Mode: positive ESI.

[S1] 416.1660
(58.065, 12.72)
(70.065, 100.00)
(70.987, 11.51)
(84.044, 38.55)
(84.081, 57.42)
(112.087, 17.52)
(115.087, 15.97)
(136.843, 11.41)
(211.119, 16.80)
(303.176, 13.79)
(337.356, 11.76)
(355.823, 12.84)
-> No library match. No confident formula. Fragments with one fitting formula: 112.087 C5H10N3+, 84.081 C5H10N+, 84.044 C4H6NO+, 70.065 C4H8N+, 58.065 C3H8N+. Often a marker: 84.081 (lysine or pipecolate immonium), 84.044 (glutamate or glutamine fragment), 70.065 (proline immonium); isomers are possible. The spectrum may be mixed. RT = 11.6 min CE 50.

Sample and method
Organism: Escherichia coli
Mass spectrometer: Thermo Orbitrap Exploris 240
Strain: clinical isolate
Time: 0 h
Material: culture supernatant
Dose: 4x MIC
Study: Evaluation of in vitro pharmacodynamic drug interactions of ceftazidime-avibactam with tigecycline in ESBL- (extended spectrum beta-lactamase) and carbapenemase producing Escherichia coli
